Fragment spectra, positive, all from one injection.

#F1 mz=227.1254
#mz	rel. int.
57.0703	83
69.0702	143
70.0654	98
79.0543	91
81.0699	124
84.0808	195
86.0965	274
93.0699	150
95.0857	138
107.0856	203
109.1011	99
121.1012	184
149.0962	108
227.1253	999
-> Low-mass fragments fit 86.0965 C5H12N+, 84.0808 C5H10N+, 70.0654 C4H8N+, 69.0702 C5H9+, 57.0703 C4H9+. Possible markers: 86.0965 (leucine or isoleucine immonium), 84.0808 (lysine or pipecolate immonium), 70.0654 (proline immonium). Retention time: 246 s.

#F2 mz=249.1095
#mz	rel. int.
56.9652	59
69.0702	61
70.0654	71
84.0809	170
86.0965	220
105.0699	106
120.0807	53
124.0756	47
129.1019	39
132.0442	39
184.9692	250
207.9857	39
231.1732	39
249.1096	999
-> Low-mass fragments fit 124.0756 C7H10NO+, 120.0807 C8H10N+, 105.0699 C8H9+, 86.0965 C5H12N+, 84.0809 C5H10N+, 70.0654 C4H8N+, 69.0702 C5H9+. Possible markers: 120.0807 (phenylalanine immonium), 86.0965 (leucine or isoleucine immonium), 84.0809 (lysine or pipecolate immonium). Retention time: 233 s.

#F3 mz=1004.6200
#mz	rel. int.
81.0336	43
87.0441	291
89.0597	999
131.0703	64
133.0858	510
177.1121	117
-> Likely OCCOCCOCCOCCOCCOCCOCCOCCOCCOCCOCCOCCOCCOCCOCCOCCOCCOCCOCCOCCOCCOCCO (C44H90O23, [M+NH4]+). Estimated probability 0.74. Retention time: 216 s.
Possible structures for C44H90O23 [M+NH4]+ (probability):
  74% OCCOCCOCCOCCOCCOCCOCCOCCOCCOCCOCCOCCOCCOCCOCCOCCOCCOCCOCCOCCOCCOCCO
  26% other
Peak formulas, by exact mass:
  81.0336 C5H5O+
  87.0441 C4H7O2+
  89.0597 C4H9O2+
  131.0703 C6H11O3+
  177.1121 C8H17O4+

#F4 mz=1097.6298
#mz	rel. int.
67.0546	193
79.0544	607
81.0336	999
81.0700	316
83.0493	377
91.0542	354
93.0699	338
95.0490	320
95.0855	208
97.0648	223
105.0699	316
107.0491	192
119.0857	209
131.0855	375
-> [M+Na]+ of C48H98O25; best candidate, uncertain: OCCOCCOCCOCCOCCOCCOCCOCCOCCOCCOCCOCCOCCOCCOCCOCCOCCOCCOCCOCCOCCOCCOCCOCCO. Another ion of the same compound would help confirm this. Estimated probability 0.62. Retention time: 221 s.
Peak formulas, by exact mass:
  67.0546 C5H7+
  79.0544 C6H7+
  81.0336 C5H5O+
  81.0700 C6H9+
  83.0493 C5H7O+
  91.0542 C7H7+
  93.0699 C7H9+
  95.0490 C6H7O+
  95.0855 C7H11+
  97.0648 C6H9O+
  105.0699 C8H9+
  107.0491 C7H7O+
  119.0857 C9H11+
  131.0855 C10H11+

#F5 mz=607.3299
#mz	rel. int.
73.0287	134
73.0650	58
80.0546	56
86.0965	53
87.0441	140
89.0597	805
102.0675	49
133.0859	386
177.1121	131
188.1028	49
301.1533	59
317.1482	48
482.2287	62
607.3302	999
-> Tentative composition C29H51O13+. This scan alone may not settle the call. Estimated probability 0.84. Retention time: 246 s.
Possible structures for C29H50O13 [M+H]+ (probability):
  15% O=Cc1ccc(OCCOCCOCCOCCOCCOCCOCCOCCOCCOCCOCCO)cc1
  85% other
Peak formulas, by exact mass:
  73.0287 C3H5O2+
  73.0650 C4H9O+
  87.0441 C4H7O2+
  89.0597 C4H9O2+
  177.1121 C8H17O4+
  607.3302 precursor

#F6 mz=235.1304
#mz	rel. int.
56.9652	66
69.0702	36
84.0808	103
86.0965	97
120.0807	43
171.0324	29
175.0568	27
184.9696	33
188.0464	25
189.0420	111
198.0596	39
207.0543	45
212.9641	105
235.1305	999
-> Low-mass fragments fit 86.0965 C5H12N+, 84.0808 C5H10N+, 69.0702 C5H9+. Possible markers: 86.0965 (leucine or isoleucine immonium), 84.0808 (lysine or pipecolate immonium). Retention time: 231 s.

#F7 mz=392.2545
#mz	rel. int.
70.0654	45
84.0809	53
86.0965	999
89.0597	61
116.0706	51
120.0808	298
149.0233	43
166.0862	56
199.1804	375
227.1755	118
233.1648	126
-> Tentatively Leu-Ile-Phe, CCC(C)C(NC(=O)C(N)CC(C)C)C(=O)NC(Cc1ccccc1)C(=O)O or a related isomer (C21H33N3O4, [M+H]+). Likely class: Polypeptides. Estimated probability 0.52. Retention time: 216 s.
Possible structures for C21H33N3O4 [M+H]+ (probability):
  14% Leu-Leu-Phe, CC(C)CC(N)C(=O)NC(CC(C)C)C(=O)NC(Cc1ccccc1)C(=O)O
  5% Ile-Leu-Phe, CCC(C)C(N)C(=O)NC(CC(C)C)C(=O)NC(Cc1ccccc1)C(=O)O
  4% Ile-Ile-Phe, CCC(C)C(N)C(=O)NC(C(=O)NC(Cc1ccccc1)C(=O)O)C(C)CC
  3% Leu-Ile-Phe, CCC(C)C(NC(=O)C(N)CC(C)C)C(=O)NC(Cc1ccccc1)C(=O)O
  74% other
Peak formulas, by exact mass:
  70.0654 C4H8N+
  84.0809 C5H10N+
  86.0965 C5H12N+
  116.0706 C5H10NO2+
  120.0808 C8H10N+
  149.0233 C8H5O3+
  166.0862 C9H12NO2+
  199.1804 C11H23N2O+
  227.1755 C12H23N2O2+
  233.1648 C14H21N2O+

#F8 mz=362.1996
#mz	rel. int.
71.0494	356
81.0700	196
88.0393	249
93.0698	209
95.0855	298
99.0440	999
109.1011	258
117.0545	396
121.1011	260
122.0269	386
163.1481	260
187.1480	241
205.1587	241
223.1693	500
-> Ion C17H32NO5S+, likely [M+H]+ of C17H31NO5S; structure open. Estimated probability 0.78. Retention time: 225 s.
Peak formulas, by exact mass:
  71.0494 C4H7O+
  81.0700 C6H9+
  88.0393 C3H6NO2+
  93.0698 C7H9+
  95.0855 C7H11+
  99.0440 C5H7O2+
  109.1011 C8H13+
  117.0545 C5H9O3+
  121.1011 C9H13+
  122.0269 C3H8NO2S+
  163.1481 C12H19+
  187.1480 C14H19+
  205.1587 C14H21O+
  223.1693 C14H23O2+

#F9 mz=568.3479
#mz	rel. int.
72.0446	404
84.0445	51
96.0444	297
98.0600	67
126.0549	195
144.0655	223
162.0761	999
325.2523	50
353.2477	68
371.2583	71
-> Ranked ion formulas (unconfirmed): C30H50NO9+, score 0.80. Under C30H50NO9+: main product ions: 371.2583 C24H35O3+, 325.2523 C23H33O+, 162.0761 C6H12NO4+. Retention time: 212 s.

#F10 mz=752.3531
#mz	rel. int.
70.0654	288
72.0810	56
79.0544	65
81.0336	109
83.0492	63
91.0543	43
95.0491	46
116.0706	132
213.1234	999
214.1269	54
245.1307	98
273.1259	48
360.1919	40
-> Low-mass fragments fit 116.0706 C5H10NO2+, 83.0492 C5H7O+, 81.0336 C5H5O+, 79.0544 C6H7+, 72.0810 C4H10N+, 70.0654 C4H8N+. Possible markers: 70.0654 (proline immonium). Retention time: 227 s.

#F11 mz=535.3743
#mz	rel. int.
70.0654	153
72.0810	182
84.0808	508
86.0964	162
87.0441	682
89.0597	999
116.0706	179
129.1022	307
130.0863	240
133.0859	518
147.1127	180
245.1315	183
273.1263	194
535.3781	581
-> Ranked ion formulas (unconfirmed): C30H51N2O6+, score 0.77. If right, neutral C30H50N2O6, [M+H]+. Under C30H51N2O6+: fragment formulas: 273.1263 C20H17O+, 245.1315 C19H17+, 147.1127 C6H15N2O2+, 130.0863 C6H12NO2+, 129.1022 C6H13N2O+, 116.0706 C5H10NO2+, 87.0441 C4H7O2+, 86.0964 C5H12N+, 84.0808 C5H10N+, 72.0810 C4H10N+, 70.0654 C4H8N+. Retention time: 233 s.

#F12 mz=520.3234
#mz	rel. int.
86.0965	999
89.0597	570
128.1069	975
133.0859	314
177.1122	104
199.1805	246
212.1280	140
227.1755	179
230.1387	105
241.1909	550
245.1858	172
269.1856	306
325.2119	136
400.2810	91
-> Low-mass fragments fit 128.1069 C7H14NO+, 89.0597 C4H9O2+, 86.0965 C5H12N+. Possible markers: 89.0597 (polyethylene glycol unit), 86.0965 (leucine or isoleucine immonium). Retention time: 232 s.

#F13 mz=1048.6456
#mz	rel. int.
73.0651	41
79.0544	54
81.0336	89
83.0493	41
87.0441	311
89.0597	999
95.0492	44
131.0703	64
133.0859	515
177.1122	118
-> [M+NH4]+ of C46H94O24; best candidate, uncertain: OCCOCCOCCOCCOCCOCCOCCOCCOCCOCCOCCOCCOCCOCCOCCOCCOCCOCCOCCOCCOCCOCCOCCO. This scan alone may not settle the call. Estimated probability 0.61. Retention time: 219 s.
Possible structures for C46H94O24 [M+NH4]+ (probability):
  61% OCCOCCOCCOCCOCCOCCOCCOCCOCCOCCOCCOCCOCCOCCOCCOCCOCCOCCOCCOCCOCCOCCOCCO
  39% other
Peak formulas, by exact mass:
  73.0651 C4H9O+
  79.0544 C6H7+
  81.0336 C5H5O+
  83.0493 C5H7O+
  87.0441 C4H7O2+
  89.0597 C4H9O2+
  95.0492 C6H7O+
  131.0703 C6H11O3+
  177.1122 C8H17O4+

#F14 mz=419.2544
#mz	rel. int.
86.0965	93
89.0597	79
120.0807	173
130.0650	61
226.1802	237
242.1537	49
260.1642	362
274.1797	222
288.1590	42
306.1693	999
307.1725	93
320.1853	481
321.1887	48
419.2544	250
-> Ranked ion formulas (unconfirmed): C23H35N2O5+, score 0.73. If right, neutral C23H34N2O5, [M+H]+. Under C23H35N2O5+: assigned ions: 320.1853 C18H26NO4+, 306.1693 C17H24NO4+, 288.1590 C17H22NO3+, 274.1797 C17H24NO2+, 260.1642 C16H22NO2+, 242.1537 C16H20NO+, 226.1802 C13H24NO2+, 130.0650 C9H8N+, 120.0807 C8H10N+, 86.0965 C5H12N+. Retention time: 241 s.

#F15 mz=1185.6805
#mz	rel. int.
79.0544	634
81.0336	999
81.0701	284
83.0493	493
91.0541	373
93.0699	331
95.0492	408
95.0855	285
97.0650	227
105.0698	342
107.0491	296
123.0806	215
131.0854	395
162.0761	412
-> Ion C52H106NaO27+, likely [M+Na]+ of C52H106O27; structure open. Another ion of the same compound would help confirm this. Estimated probability 0.70. Retention time: 226 s.
Peak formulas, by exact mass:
  79.0544 C6H7+
  81.0336 C5H5O+
  81.0701 C6H9+
  83.0493 C5H7O+
  91.0541 C7H7+
  93.0699 C7H9+
  95.0492 C6H7O+
  95.0855 C7H11+
  97.0650 C6H9O+
  105.0698 C8H9+
  107.0491 C7H7O+
  123.0806 C8H11O+
  131.0854 C10H11+

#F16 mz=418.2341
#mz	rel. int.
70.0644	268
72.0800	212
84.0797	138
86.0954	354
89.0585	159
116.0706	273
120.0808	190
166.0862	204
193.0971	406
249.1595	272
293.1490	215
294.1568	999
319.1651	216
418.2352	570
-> Low-mass fragments fit 120.0808 C8H10N+, 116.0706 C5H10NO2+, 72.0800 C4H10N+, 70.0644 C4H8N+. Possible markers: 120.0808 (phenylalanine immonium), 70.0644 (proline immonium). Retention time: 210 s.

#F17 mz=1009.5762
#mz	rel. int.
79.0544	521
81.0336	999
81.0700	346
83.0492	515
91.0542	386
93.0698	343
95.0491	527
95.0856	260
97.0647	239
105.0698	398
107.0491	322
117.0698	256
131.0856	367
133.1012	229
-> Likely OCCOCCOCCOCCOCCOCCOCCOCCOCCOCCOCCOCCOCCOCCOCCOCCOCCOCCOCCOCCOCCOCCO (C44H90O23, [M+Na]+). Likely class: Organooxygen compounds. Another ion of the same compound would help confirm this. Estimated probability 0.70. Retention time: 216 s.
Peak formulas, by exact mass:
  79.0544 C6H7+
  81.0336 C5H5O+
  81.0700 C6H9+
  83.0492 C5H7O+
  91.0542 C7H7+
  93.0698 C7H9+
  95.0491 C6H7O+
  95.0856 C7H11+
  97.0647 C6H9O+
  105.0698 C8H9+
  107.0491 C7H7O+
  117.0698 C9H9+
  131.0856 C10H11+

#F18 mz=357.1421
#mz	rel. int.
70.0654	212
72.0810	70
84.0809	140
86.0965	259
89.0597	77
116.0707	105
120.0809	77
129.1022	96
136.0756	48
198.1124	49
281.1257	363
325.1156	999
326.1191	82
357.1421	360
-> Ion C17H22N2NaO5+, likely [M+Na]+ of C17H22N2O5; structure open. This scan alone may not settle the call. Estimated probability 0.72. Retention time: 214 s.
Peak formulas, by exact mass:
  70.0654 C4H8N+
  72.0810 C4H10N+
  84.0809 C5H10N+
  86.0965 C5H12N+
  116.0707 C5H10NO2+
  120.0809 C8H10N+
  129.1022 C6H13N2O+
  136.0756 C8H10NO+
  198.1124 C10H16NO3+
  281.1257 C15H18N2NaO2+
  325.1156 C16H18N2NaO4+
  357.1421 precursor

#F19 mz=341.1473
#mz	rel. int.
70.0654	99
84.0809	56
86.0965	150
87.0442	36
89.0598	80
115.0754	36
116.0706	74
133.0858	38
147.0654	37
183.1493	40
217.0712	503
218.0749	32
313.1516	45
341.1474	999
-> Tentative composition C17H22N2NaO4+. This scan alone may not settle the call. Estimated probability 0.73. Retention time: 211 s.
Peak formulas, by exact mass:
  70.0654 C4H8N+
  84.0809 C5H10N+
  86.0965 C5H12N+
  87.0442 C4H7O2+
  115.0754 C6H11O2+
  116.0706 C5H10NO2+
  147.0654 C6H11O4+
  183.1493 C10H19N2O+
  217.0712 C10H12NNaO3+•
  313.1516 C16H22N2NaO3+
  341.1474 precursor

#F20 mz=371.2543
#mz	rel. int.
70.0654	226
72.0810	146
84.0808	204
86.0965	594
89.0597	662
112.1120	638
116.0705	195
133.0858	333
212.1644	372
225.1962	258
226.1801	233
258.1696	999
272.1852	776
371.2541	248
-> Precursor loses C6H10O4 to 225.1962. Low-mass fragments fit 116.0705 C5H10NO2+, 112.1120 C7H14N+, 89.0597 C4H9O2+, 86.0965 C5H12N+, 84.0808 C5H10N+, 72.0810 C4H10N+, 70.0654 C4H8N+. Possible markers: 89.0597 (polyethylene glycol unit), 86.0965 (leucine or isoleucine immonium), 84.0808 (lysine or pipecolate immonium). Ranked ion formulas (unconfirmed): C19H35N2O5+, score 0.45. Retention time: 223 s.

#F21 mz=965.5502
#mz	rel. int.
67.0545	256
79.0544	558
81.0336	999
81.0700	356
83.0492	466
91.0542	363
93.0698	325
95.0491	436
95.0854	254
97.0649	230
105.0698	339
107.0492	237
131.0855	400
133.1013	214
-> Tentative composition C44H85O22+. Another ion of the same compound would help confirm this. Estimated probability 0.70. Retention time: 213 s.
Peak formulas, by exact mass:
  67.0545 C5H7+
  79.0544 C6H7+
  81.0336 C5H5O+
  81.0700 C6H9+
  83.0492 C5H7O+
  91.0542 C7H7+
  93.0698 C7H9+
  95.0491 C6H7O+
  95.0854 C7H11+
  97.0649 C6H9O+
  105.0698 C8H9+
  107.0492 C7H7O+
  131.0855 C10H11+

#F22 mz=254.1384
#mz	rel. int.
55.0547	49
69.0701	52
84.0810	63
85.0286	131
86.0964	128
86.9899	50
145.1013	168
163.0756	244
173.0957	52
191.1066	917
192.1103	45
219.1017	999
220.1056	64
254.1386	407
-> Likely Ibuprofen carboxy acid, CC(Cc1ccc(C(C)C(=O)O)cc1)C(=O)O (C13H16O4, [M+NH4]+). Likely class: Phenylpropanoic acids. Estimated probability 0.89. Retention time: 228 s.
Possible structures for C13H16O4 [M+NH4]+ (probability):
  89% Ibuprofen carboxy acid, CC(Cc1ccc(C(C)C(=O)O)cc1)C(=O)O
  11% other
Peak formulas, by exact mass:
  55.0547 C4H7+
  69.0701 C5H9+
  85.0286 C4H5O2+
  145.1013 C11H13+
  163.0756 C10H11O2+
  173.0957 C12H13O+
  191.1066 C12H15O2+
  219.1017 C13H15O3+
  254.1386 precursor

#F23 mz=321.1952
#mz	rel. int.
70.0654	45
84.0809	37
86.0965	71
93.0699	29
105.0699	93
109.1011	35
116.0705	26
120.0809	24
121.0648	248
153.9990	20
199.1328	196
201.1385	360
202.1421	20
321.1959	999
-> Tentative composition C21H25N2O+. Estimated probability 0.65. Retention time: 235 s.
Peak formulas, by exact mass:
  70.0654 C4H8N+
  84.0809 C5H10N+
  86.0965 C5H12N+
  93.0699 C7H9+
  105.0699 C8H9+
  109.1011 C8H13+
  120.0809 C8H10N+
  121.0648 C8H9O+
  201.1385 C13H17N2+
  321.1959 precursor

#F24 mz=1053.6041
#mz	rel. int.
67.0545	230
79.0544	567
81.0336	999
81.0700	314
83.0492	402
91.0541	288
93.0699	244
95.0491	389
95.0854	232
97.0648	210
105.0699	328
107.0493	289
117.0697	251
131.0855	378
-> [M+Na]+ of C46H94O24; best candidate, uncertain: OCCOCCOCCOCCOCCOCCOCCOCCOCCOCCOCCOCCOCCOCCOCCOCCOCCOCCOCCOCCOCCOCCOCCO. Another ion of the same compound would help confirm this. Estimated probability 0.55. Retention time: 219 s.
Peak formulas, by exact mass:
  67.0545 C5H7+
  79.0544 C6H7+
  81.0336 C5H5O+
  81.0700 C6H9+
  83.0492 C5H7O+
  91.0541 C7H7+
  93.0699 C7H9+
  95.0491 C6H7O+
  95.0854 C7H11+
  97.0648 C6H9O+
  105.0699 C8H9+
  107.0493 C7H7O+
  117.0697 C9H9+
  131.0855 C10H11+

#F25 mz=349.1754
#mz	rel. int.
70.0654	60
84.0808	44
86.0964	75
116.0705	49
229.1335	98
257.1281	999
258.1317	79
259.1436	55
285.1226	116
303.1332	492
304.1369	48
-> Ion C18H25N2O5+, likely [M+H]+ of C18H24N2O5; structure open. Estimated probability 0.71. Retention time: 230 s.
Peak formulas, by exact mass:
  70.0654 C4H8N+
  84.0808 C5H10N+
  86.0964 C5H12N+
  116.0705 C5H10NO2+
  229.1335 C14H17N2O+
  257.1281 C15H17N2O2+
  259.1436 C15H19N2O2+
  285.1226 C16H17N2O3+
  303.1332 C16H19N2O4+

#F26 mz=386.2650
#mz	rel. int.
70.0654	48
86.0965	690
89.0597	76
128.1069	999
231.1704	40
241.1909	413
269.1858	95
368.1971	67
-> Ion C19H36N3O5+, likely [M+H]+ of C19H35N3O5; structure open. Estimated probability 0.73. Retention time: 215 s.
Peak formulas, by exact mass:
  70.0654 C4H8N+
  86.0965 C5H12N+
  128.1069 C7H14NO+
  231.1704 C11H23N2O3+
  241.1909 C13H25N2O2+
  269.1858 C14H25N2O3+

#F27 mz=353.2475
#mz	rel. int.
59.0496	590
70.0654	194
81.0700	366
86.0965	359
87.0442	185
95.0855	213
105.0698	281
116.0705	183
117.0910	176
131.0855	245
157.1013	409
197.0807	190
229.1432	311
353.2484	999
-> Low-mass fragments fit 157.1013 C12H13+, 131.0855 C10H11+, 117.0910 C6H13O2+, 116.0705 C5H10NO2+, 105.0698 C8H9+, 95.0855 C7H11+, 87.0442 C4H7O2+, 86.0965 C5H12N+, 81.0700 C6H9+, 70.0654 C4H8N+, 59.0496 C3H7O+. Possible markers: 86.0965 (leucine or isoleucine immonium), 70.0654 (proline immonium). Retention time: 241 s.

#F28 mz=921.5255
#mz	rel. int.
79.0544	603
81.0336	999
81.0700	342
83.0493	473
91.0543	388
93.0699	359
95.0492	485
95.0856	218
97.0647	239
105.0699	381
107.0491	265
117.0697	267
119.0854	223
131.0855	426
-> [M+Na]+ of C40H82O21; best candidate, uncertain: OCCOCCOCCOCCOCCOCCOCCOCCOCCOCCOCCOCCOCCOCCOCCOCCOCCOCCOCCOCCO. This scan alone may not settle the call. Estimated probability 0.60. Retention time: 211 s.
Possible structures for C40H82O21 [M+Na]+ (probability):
  60% OCCOCCOCCOCCOCCOCCOCCOCCOCCOCCOCCOCCOCCOCCOCCOCCOCCOCCOCCOCCO
  40% other
Peak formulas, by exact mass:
  79.0544 C6H7+
  81.0336 C5H5O+
  81.0700 C6H9+
  83.0493 C5H7O+
  91.0543 C7H7+
  93.0699 C7H9+
  95.0492 C6H7O+
  95.0856 C7H11+
  97.0647 C6H9O+
  105.0699 C8H9+
  107.0491 C7H7O+
  117.0697 C9H9+
  119.0854 C9H11+
  131.0855 C10H11+

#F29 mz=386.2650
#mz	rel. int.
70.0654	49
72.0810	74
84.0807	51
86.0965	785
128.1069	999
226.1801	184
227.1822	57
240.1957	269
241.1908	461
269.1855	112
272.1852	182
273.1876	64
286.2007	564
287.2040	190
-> Tentative composition C19H36N3O5+. This scan alone may not settle the call. Estimated probability 0.73. Retention time: 246 s.
Peak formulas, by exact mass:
  70.0654 C4H8N+
  72.0810 C4H10N+
  84.0807 C5H10N+
  86.0965 C5H12N+
  128.1069 C7H14NO+
  226.1801 C13H24NO2+
  240.1957 C14H26NO2+
  241.1908 C13H25N2O2+
  269.1855 C14H25N2O3+
  272.1852 C14H26NO4+
  286.2007 C15H28NO4+

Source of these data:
Organism: Homo sapiens
Mass spectrometer: Q Exactive
Study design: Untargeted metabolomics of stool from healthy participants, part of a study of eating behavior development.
Extract: ethanol-water (9:1)
Clinical group: healthy
Material: stool
Method: C18 RP-UHPLC, Q Exactive, positive mode
Title: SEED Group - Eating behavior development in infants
